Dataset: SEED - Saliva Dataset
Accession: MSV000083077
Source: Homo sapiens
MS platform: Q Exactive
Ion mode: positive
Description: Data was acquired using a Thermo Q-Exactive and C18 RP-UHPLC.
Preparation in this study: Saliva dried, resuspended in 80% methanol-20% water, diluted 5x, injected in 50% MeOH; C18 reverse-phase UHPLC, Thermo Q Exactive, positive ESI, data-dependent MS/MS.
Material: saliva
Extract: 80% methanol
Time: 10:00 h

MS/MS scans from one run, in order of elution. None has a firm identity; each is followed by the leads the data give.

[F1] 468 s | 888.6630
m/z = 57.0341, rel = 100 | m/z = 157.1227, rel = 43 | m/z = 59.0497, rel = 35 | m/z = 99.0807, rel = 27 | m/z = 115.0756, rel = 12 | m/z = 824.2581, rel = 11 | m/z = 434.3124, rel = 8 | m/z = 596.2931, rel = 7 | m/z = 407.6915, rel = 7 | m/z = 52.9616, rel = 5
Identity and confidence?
Tentative composition C45H94NO15+. (p = 0.55).
Possible structures for C45H90O15 [M+NH4]+ (probability): 10% C=CCOC(C)COC(C)COC(C)COC(C)COC(C)COC(C)COC(C)COC(C)COC(C)COC(C)COC(C)COC(C)COC(C)COC(C)CO (in silico); 90% not listed
Peaks: m/z 57.0341 C3H5O+; m/z 59.0497 C3H7O+; m/z 99.0807 C6H11O+; m/z 115.0756 C6H11O2+; m/z 157.1227 C9H17O2+; m/z 434.3124 C22H44NO7+

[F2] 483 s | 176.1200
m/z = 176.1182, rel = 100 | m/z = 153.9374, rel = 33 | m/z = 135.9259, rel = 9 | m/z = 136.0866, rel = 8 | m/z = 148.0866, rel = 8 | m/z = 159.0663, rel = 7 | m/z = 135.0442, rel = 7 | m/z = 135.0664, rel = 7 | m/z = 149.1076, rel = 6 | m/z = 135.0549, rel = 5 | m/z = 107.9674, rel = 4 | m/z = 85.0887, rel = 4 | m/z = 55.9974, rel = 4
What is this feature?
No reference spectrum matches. No confident formula. Fragments with one fitting formula: 149.1076 C9H13N2+.

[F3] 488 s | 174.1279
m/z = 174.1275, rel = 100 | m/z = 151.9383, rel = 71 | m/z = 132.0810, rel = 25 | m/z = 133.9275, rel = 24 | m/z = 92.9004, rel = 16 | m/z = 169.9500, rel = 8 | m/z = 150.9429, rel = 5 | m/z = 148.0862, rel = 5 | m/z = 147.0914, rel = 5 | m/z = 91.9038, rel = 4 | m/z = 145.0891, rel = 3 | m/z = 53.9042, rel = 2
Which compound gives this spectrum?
Tentative composition C12H16N+.

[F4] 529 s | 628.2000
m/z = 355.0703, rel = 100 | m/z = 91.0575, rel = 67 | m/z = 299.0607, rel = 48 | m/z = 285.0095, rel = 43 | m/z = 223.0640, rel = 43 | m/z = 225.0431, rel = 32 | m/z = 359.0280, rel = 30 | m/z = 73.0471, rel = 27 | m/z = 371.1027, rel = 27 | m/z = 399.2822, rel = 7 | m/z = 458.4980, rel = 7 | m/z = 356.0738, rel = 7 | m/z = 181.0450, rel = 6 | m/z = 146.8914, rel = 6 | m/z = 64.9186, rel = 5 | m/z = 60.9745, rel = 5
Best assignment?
Reads as siloxane background ion. (p = 0.95)

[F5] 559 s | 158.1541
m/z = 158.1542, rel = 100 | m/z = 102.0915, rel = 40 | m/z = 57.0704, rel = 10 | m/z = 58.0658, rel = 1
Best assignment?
Likely formula C9H19NO ([M+H]+, ion C9H20NO+). (p = 0.84).
Peaks: m/z 57.0704 C4H9+ (C5H11NO lost); m/z 102.0915 C5H12NO+ (C4H8 lost); m/z 158.1542 precursor

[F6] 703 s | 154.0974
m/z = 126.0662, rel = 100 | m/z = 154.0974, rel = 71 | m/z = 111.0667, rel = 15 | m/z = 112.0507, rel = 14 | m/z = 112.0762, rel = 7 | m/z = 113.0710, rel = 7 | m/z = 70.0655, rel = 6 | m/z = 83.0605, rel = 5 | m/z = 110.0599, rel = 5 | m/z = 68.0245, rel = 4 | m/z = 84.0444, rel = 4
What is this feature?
Likely formula C7H11N3O ([M+H]+, ion C7H12N3O+). (p = 0.75).
Possible structures for C7H11N3O [M+H]+ (probability): 11% 4-ethoxy-6-methylpyrimidin-2-amine, CCOc1cc(C)nc(N)n1; 89% not listed
Peaks: m/z 70.0655 C4H8N+ (C3H4N2O lost); m/z 83.0605 C4H7N2+ (C3H5NO lost); m/z 84.0444 C4H6NO+ (C3H6N2 lost); m/z 110.0599 C6H8NO+ (CH4N2 lost); m/z 112.0507 C4H6N3O+ (C3H6 lost); m/z 112.0762 C6H10NO+ (CH2N2 lost); m/z 113.0710 C5H9N2O+ (C2H3N lost); m/z 126.0662 C5H8N3O+ (C2H4 lost); m/z 154.0974 precursor

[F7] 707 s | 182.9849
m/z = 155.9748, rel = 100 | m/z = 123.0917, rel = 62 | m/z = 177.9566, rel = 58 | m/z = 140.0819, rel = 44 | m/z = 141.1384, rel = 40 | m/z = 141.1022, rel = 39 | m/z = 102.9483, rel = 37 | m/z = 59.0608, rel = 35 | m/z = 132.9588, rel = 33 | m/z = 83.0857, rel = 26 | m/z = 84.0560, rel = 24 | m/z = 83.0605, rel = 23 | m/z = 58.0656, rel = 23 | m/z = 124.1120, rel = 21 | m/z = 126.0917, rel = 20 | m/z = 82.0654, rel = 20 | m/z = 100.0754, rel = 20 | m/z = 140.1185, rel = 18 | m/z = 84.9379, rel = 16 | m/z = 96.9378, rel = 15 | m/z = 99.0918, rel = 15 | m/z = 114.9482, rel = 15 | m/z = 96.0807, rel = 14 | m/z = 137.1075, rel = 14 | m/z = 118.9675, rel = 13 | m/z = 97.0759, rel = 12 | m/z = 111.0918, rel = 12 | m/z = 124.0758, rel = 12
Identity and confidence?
Reads as inorganic or metal-containing ion. A better scan would help confirm this. (p = 0.78)

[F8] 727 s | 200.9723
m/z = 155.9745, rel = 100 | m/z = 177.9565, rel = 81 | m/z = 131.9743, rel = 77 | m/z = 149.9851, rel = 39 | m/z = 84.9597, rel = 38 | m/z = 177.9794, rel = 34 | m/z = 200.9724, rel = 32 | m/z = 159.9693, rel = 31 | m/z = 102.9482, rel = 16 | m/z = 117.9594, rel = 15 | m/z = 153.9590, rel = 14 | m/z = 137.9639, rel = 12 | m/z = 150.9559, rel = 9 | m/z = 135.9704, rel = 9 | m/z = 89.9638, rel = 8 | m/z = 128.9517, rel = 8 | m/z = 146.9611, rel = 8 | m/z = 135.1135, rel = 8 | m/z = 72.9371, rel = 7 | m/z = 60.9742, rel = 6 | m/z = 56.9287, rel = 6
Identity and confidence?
Reads as inorganic or metal-containing ion. (p = 0.80)
